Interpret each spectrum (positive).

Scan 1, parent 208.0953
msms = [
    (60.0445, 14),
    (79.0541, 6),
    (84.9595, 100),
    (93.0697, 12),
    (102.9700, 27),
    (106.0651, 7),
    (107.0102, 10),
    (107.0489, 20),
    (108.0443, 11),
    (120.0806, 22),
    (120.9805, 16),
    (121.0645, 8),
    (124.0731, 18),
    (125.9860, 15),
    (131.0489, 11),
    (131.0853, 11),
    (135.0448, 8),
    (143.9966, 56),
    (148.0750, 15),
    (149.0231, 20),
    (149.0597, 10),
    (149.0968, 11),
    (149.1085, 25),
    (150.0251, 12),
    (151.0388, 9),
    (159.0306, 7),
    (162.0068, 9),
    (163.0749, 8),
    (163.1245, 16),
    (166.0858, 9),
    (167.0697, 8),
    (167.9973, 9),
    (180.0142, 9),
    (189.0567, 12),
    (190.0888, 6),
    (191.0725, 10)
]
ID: Losses from the precursor: C3H9N to 149.0231, C2H4O2 to 148.0750. Small ions: 148.0750 C9H10NO+, 131.0853 C10H11+, 121.0645 C8H9O+, 120.0806 C8H10N+, 108.0443 C6H6NO+, 107.0489 C7H7O+, 106.0651 C7H8N+, 93.0697 C7H9+, 79.0541 C6H7+, 60.0445 C2H6NO+. Possible markers: 120.0806 (phenylalanine immonium). Formula: undetermined. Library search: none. RT = 2.5 min

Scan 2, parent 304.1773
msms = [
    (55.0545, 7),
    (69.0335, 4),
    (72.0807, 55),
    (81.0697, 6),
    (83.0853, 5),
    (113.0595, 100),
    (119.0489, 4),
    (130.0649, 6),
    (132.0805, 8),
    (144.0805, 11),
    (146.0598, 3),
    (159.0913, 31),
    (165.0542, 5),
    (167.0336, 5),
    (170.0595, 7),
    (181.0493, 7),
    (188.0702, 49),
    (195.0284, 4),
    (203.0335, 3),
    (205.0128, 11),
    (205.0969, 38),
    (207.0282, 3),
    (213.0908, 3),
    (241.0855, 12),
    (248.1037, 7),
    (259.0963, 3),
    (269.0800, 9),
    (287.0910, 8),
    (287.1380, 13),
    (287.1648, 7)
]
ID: Small ions: 159.0913 C10H11N2+, 144.0805 C10H10N+, 132.0805 C9H10N+, 130.0649 C9H8N+, 113.0595 C6H9O2+, 83.0853 C6H11+, 81.0697 C6H9+, 72.0807 C4H10N+, 55.0545 C4H7+. Possible markers: 159.0913 (tryptophan immonium). Formula: undetermined. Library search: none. RT = 2.6 min

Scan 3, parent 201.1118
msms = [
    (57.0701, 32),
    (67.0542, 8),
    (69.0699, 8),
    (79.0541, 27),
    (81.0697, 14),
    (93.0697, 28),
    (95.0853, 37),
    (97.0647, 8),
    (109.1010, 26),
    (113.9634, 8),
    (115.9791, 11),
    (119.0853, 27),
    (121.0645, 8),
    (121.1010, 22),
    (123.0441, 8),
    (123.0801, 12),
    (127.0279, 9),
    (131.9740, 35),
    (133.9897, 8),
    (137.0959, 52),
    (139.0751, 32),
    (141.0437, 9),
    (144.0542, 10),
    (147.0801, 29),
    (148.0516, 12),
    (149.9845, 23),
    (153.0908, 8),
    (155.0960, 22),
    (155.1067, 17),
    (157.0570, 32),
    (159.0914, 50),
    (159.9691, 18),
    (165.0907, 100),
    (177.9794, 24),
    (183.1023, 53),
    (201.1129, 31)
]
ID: Ion C10H17O4+, likely [M+H]+ of C10H16O4; structure open. Estimated probability 0.89. RT = 2.6 min.
Fragment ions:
  201.1129 C10H17O4+ precursor
  165.0907 C10H13O2+ (2 H2O lost)
  155.1067 C9H15O2+ (CH2O2 lost)
  153.0908 C9H13O2+ (CH4O2 lost)
  147.0801 C10H11O+ (3 H2O lost)
  139.0751 C8H11O2+ (C2H6O2 lost)
  137.0959 C9H13O+ (CH2O2 + H2O lost)
  123.0801 C8H11O+ (C2H6O3 lost)
  123.0441 C7H7O2+ (C3H10O2 lost)
  121.0645 C8H9O+ (C2H8O3 lost)
  119.0853 C9H11+ (CH6O4 lost)
  109.1010 C8H13+ (C2H4O4 lost)
  97.0647 C6H9O+ (C4H8O3 lost)
  95.0853 C7H11+ (C3H6O4 lost)
  93.0697 C7H9+ (C3H8O4 lost)
  81.0697 C6H9+ (C4H8O4 lost)
  79.0541 C6H7+ (C4H10O4 lost)
  69.0699 C5H9+ (C5H8O4 lost)
  67.0542 C5H7+ (C5H10O4 lost)
  57.0701 C4H9+ (C6H8O4 lost)

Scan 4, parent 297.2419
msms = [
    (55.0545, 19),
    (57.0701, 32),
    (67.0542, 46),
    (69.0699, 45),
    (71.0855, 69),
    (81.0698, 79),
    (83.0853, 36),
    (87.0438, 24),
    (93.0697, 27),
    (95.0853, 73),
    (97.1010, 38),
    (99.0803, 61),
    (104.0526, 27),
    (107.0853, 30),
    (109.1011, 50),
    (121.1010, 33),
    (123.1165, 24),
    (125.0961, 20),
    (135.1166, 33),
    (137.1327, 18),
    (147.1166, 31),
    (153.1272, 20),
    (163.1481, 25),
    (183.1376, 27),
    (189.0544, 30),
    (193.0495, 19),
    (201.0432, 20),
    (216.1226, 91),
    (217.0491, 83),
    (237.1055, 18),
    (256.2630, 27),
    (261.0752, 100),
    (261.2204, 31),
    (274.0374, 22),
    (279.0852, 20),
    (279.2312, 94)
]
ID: Ion formula C18H33O3+; adduct and structure open. Estimated probability 0.99. RT = 2.6 min.
Fragment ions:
  279.2312 C18H31O2+ (H2O lost)
  261.2204 C18H29O+ (2 H2O lost)
  183.1376 C11H19O2+ (C7H14O lost)
  163.1481 C12H19+ (C6H14O3 lost)
  153.1272 C10H17O+ (C8H16O2 lost)
  147.1166 C11H15+ (C7H18O3 lost)
  137.1327 C10H17+ (C8H16O3 lost)
  135.1166 C10H15+ (C8H18O3 lost)
  125.0961 C8H13O+ (C10H20O2 lost)
  123.1165 C9H15+ (C9H18O3 lost)
  109.1011 C8H13+ (C10H20O3 lost)
  107.0853 C8H11+ (C10H22O3 lost)
  99.0803 C6H11O+ (C12H22O2 lost)
  97.1010 C7H13+
  95.0853 C7H11+
  93.0697 C7H9+
  87.0438 C4H7O2+
  83.0853 C6H11+
  81.0698 C6H9+
  71.0855 C5H11+
  69.0699 C5H9+
  67.0542 C5H7+
  57.0701 C4H9+
  55.0545 C4H7+

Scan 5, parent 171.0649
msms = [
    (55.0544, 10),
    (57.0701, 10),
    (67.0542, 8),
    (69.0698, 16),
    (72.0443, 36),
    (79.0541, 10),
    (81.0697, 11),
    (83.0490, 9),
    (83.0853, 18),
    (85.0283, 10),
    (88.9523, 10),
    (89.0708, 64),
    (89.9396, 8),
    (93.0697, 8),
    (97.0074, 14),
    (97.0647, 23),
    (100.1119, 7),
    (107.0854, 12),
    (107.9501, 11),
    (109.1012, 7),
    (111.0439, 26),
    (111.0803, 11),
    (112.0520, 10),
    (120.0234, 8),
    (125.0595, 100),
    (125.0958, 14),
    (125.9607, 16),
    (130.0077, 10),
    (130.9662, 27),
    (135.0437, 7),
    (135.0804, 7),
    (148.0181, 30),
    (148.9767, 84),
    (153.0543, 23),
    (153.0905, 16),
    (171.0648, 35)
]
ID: Ion C8H11O4+, likely [M+H]+ of C8H10O4; structure open. RT = 2.6 min

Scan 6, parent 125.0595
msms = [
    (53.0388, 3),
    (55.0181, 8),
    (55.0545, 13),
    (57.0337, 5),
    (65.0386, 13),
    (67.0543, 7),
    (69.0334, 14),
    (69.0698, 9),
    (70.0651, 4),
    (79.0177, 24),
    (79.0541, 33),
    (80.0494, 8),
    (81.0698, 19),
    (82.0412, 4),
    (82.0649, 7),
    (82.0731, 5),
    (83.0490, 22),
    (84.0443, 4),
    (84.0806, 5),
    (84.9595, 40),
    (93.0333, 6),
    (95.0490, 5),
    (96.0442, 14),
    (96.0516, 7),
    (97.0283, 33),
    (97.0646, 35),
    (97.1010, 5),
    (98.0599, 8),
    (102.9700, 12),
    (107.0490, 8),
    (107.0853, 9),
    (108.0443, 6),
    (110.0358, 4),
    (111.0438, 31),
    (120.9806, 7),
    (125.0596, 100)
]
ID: Losses from the precursor: CO to 97.0646, C2H4 to 97.0283, CH2O2 to 79.0541, C2H6O to 79.0177. Small ions: 111.0438 C6H7O2+, 107.0490 C7H7O+, 97.0646 C6H9O+, 97.0283 C5H5O2+, 96.0442 C5H6NO+, 95.0490 C6H7O+, 93.0333 C6H5O+, 84.0443 C4H6NO+, 83.0490 C5H7O+, 81.0698 C6H9+, 80.0494 C5H6N+, 79.0541 C6H7+, 79.0177 C5H3O+, 69.0698 C5H9+, 69.0334 C4H5O+, 67.0543 C5H7+, 65.0386 C5H5+, 57.0337 C3H5O+, 55.0545 C4H7+, 55.0181 C3H3O+, 53.0388 C4H5+. Formula: undetermined. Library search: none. RT = 2.6 min

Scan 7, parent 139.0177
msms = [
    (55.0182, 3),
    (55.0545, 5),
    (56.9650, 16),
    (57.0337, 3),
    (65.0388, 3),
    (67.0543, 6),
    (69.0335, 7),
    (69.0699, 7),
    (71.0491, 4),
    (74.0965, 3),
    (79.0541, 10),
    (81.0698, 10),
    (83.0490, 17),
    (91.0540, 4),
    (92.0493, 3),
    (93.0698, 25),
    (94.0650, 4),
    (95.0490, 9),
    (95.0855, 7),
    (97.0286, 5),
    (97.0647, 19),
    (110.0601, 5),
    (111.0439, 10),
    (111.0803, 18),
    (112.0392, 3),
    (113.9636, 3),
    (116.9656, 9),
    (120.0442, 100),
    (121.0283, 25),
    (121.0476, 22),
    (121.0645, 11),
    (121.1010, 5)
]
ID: Small ions: 55.0545 C4H7+. Formula: undetermined. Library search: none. RT = 2.7 min

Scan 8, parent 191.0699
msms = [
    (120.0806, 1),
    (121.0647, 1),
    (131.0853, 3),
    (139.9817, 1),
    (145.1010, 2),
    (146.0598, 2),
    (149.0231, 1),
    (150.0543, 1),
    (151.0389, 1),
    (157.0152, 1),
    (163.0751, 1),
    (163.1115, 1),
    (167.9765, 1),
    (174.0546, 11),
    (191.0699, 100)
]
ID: Best ion formula, uncertain: C11H11O3+. This scan alone may not settle the call. RT = 2.7 min

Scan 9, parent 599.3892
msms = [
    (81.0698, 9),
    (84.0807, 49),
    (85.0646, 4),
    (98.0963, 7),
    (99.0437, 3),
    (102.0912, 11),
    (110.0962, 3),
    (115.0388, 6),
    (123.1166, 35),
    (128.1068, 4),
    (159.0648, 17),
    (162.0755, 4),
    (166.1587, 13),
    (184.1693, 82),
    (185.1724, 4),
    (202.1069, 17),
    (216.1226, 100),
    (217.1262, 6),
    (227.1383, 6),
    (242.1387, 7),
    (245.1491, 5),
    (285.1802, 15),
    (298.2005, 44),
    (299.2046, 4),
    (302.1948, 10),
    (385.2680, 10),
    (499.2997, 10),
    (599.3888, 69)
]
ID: Best ion formula, uncertain: C31H55N2O9+. Estimated probability 0.67. RT = 2.7 min.
Fragment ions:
  599.3888 C31H55N2O9+ precursor
  499.2997 C25H43N2O8+ (C6H12O lost)
  385.2680 C20H37N2O5+
  302.1948 C15H28NO5+
  298.2005 C16H28NO4+
  285.1802 C14H25N2O4+
  245.1491 C11H21N2O4+
  242.1387 C12H20NO4+
  227.1383 C11H19N2O3+
  216.1226 C10H18NO4+
  202.1069 C9H16NO4+
  184.1693 C11H22NO+
  166.1587 C11H20N+
  159.0648 C7H11O4+
  128.1068 C7H14NO+
  123.1166 C9H15+
  115.0388 C5H7O3+
  102.0912 C5H12NO+
  98.0963 C6H12N+
  84.0807 C5H10N+
  81.0698 C6H9+

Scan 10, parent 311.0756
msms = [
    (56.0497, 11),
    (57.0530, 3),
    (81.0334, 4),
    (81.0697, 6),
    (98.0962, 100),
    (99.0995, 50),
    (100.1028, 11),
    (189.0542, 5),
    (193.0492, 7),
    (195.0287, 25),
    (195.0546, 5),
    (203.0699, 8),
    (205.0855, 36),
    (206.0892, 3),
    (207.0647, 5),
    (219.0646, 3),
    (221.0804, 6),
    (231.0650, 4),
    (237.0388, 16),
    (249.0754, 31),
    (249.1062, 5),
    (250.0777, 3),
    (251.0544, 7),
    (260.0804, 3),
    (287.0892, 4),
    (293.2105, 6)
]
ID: Ion formula C14H15O8+; adduct and structure open. This scan alone may not settle the call. Some main peaks are unassigned, so the spectrum may be mixed. RT = 2.8 min

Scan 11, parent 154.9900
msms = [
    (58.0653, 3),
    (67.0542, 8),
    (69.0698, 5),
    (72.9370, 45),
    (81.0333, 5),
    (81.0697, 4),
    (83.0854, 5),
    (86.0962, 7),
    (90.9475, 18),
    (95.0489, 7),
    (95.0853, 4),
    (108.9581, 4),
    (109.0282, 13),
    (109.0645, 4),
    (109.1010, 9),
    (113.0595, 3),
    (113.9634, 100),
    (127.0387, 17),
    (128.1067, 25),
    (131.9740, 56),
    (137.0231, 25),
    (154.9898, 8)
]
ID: Reads as iron adduct ion (FeC4H7N2O+). Estimated probability 0.93. RT = 2.9 min

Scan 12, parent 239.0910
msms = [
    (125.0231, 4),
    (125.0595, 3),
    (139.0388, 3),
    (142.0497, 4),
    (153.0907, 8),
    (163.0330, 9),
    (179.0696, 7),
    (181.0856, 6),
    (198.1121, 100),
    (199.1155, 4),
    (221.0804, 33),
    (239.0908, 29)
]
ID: Ion C12H15O5+, likely [M+H]+ of C12H14O5; structure open. Some main peaks are unassigned, so the spectrum may be mixed. RT = 2.9 min

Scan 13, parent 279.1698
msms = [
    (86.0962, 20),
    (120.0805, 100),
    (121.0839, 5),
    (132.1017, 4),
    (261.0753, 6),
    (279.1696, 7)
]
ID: Tentatively H-Phe-Leu-OH, CC(C)CC(NC(=O)C(N)Cc1ccccc1)C(=O)O or a related isomer (C15H22N2O3, [M+H]+). Class: Carboxylic acids and derivatives. Estimated probability 0.55. RT = 3.0 min.
Fragment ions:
  279.1696 C15H23N2O3+ precursor
  120.0805 C8H10N+ (C7H13NO3 lost)
  86.0962 C5H12N+ (C10H11NO3 lost)

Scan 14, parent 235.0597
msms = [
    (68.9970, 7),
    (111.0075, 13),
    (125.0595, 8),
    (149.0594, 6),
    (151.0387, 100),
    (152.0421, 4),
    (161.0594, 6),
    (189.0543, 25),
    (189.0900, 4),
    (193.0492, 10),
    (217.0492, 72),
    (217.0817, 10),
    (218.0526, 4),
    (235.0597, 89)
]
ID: Ion C12H11O5+, likely [M+H]+ of C12H10O5; structure open. Estimated probability 0.86. RT = 3.0 min.
Ranked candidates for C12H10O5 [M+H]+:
  6-(2,4-dihydroxy-6-methylphenyl)-4-hydroxypyran-2-one, Cc1cc(O)cc(O)c1-c1cc(O)cc(=O)o1: 21%
  3-acetyl-4,7-dihydroxy-5-methylchromen-2-one, CC(=O)c1c(O)c2c(C)cc(O)cc2oc1=O: 12%
  6-[(3,5-dihydroxyphenyl)methyl]-4-hydroxypyran-2-one, O=c1cc(O)cc(Cc2cc(O)cc(O)c2)o1: 3%
  other: 64%
Fragment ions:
  235.0597 C12H11O5+ precursor
  217.0492 C12H9O4+ (H2O lost)
  193.0492 C10H9O4+ (C2H2O lost)
  189.0543 C11H9O3+ (CH2O2 lost)
  161.0594 C10H9O2+ (C2H2O3 lost)
  151.0387 C8H7O3+ (C4H4O2 lost)
  149.0594 C9H9O2+ (C3H2O3 lost)
  111.0075 C5H3O3+ (C7H8O2 lost)
  68.9970 C3HO2+ (C9H10O3 lost)

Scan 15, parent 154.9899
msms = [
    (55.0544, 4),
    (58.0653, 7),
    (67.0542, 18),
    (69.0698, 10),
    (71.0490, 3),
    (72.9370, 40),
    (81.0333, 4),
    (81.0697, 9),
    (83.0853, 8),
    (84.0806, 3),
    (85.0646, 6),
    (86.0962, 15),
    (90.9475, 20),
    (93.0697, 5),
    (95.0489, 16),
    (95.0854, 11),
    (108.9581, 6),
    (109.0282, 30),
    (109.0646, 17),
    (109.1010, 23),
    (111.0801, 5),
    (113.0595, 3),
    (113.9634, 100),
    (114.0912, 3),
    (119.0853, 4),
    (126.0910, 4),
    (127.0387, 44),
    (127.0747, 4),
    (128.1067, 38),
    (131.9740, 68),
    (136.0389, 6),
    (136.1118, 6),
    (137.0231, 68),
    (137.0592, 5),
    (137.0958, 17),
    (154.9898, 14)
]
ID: Reads as iron adduct ion (FeC4H7N2O+). Estimated probability 0.93. RT = 3.0 min

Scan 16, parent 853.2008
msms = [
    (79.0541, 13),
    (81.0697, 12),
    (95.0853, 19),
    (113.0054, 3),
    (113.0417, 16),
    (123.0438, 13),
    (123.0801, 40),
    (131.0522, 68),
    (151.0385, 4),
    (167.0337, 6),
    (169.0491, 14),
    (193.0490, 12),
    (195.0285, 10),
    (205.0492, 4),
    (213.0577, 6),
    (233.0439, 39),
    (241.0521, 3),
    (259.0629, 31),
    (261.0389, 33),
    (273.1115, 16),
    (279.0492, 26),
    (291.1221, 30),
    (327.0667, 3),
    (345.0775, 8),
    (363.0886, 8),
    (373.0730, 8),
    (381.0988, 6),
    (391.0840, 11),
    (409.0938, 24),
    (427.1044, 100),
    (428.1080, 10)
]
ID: Best ion formula, uncertain: C38H45O18S2+. Estimated probability 0.60. RT = 3.1 min.
Fragment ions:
  427.1044 C19H23O9S+
  409.0938 C19H21O8S+
  391.0840 C19H19O7S+
  381.0988 C18H21O7S+
  373.0730 C19H17O6S+
  363.0886 C18H19O6S+
  345.0775 C18H17O5S+
  279.0492 C13H11O7+
  273.1115 C16H17O4+
  259.0629 C11H15O5S+
  233.0439 C12H9O5+
  213.0577 C10H13O3S+
  205.0492 C11H9O4+
  193.0490 C10H9O4+
  169.0491 C8H9O4+
  167.0337 C8H7O4+
  151.0385 C8H7O3+
  131.0522 C6H11OS+
  123.0801 C8H11O+
  123.0438 C7H7O2+
  113.0417 C6H9S+
  95.0853 C7H11+
  81.0697 C6H9+
  79.0541 C6H7+

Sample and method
Species: Alternaria
Instrument: Q Exactive
Preparation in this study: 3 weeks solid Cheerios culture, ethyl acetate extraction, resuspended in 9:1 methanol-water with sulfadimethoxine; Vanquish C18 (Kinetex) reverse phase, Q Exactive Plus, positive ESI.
Time: 3 weeks
Method: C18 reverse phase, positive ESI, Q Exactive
Extract: ethyl acetate
Material: fungal culture extract
Data set: Chemical and Genetic Fungal Diversity
Repository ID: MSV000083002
